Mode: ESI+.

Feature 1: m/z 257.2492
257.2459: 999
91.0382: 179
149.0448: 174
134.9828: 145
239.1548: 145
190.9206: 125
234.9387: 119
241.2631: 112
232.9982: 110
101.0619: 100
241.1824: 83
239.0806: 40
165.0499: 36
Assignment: Tentative composition C16H33O2+. A better scan would help confirm this. Elutes at 0.9 min.

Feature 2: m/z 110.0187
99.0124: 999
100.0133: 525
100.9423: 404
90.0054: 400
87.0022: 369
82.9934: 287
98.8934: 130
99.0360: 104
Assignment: Reads as magnesium adduct ion (MgC2H7O2Na+). A better scan would help confirm this. Confidence 0.77. Elutes at 2.1 min.

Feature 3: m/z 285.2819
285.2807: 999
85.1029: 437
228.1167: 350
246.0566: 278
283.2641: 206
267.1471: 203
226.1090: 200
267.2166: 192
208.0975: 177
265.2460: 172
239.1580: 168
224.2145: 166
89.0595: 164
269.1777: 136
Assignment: Unknown. Elutes at 2.1 min.

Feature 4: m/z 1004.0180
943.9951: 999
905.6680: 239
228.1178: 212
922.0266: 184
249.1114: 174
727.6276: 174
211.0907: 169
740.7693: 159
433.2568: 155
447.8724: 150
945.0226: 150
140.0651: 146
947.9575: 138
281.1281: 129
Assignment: Neutral losses: C4H8 to 947.9575, C2H4O2 to 943.9951. Elutes at 2.7 min.

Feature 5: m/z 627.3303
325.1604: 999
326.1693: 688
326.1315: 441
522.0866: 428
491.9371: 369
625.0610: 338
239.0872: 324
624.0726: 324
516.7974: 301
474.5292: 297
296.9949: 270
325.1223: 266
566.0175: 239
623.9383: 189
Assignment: Tentatively COCN(COC)c1nc(N)nc(N(COC)COC)n1 or a related isomer (C11H22N6O4, [2M+Na]+). Another ion of the same compound would help confirm this. Confidence 0.60. Elutes at 2.8 min.

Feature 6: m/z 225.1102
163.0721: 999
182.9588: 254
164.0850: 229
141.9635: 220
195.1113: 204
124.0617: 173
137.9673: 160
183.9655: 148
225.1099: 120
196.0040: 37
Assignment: The ion is C10H18NaO4+. A better scan would help confirm this. Some main peaks are unassigned, so the spectrum may be mixed. Elutes at 3.0 min.

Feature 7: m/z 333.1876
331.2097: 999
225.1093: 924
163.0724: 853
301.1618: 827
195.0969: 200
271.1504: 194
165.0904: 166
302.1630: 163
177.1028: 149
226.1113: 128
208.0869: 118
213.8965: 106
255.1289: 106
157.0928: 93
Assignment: The ion is C12H25N6O5+. A better scan would help confirm this. Confidence 0.95. Elutes at 3.3 min.
Fragment ions: m/z 177.1028 C10H13N2O+ (C2H12N4O4 lost); m/z 195.0969 C6H15N2O5+ (C6H10N4 lost); m/z 225.1093 C10H15N3O3+•; m/z 271.1504 C10H19N6O3+ (C2H6O2 lost); m/z 301.1618 C11H21N6O4+ (CH4O lost)

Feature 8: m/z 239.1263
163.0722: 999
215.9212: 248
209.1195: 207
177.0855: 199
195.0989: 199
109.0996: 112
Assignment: Tentative composition C11H20NaO4+. A better scan would help confirm this. Confidence 0.85. Elutes at 3.4 min.
Fragment ions: m/z 163.0722 C8H12NaO2+ (C3H8O2 lost); m/z 195.0989 C9H16NaO3+ (C2H4O lost)

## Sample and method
Organism: Homo sapiens
Mass spectrometer: maXis
Method: C18 reverse phase, ESI positive, maXis
Clinical group: severe dental caries
Dentition stage: Mixed
Extract: methanol-water (4:1)
Material: saliva
Data set: Children Saliva
Tags: Saliva Childhood Caries Health
Accession: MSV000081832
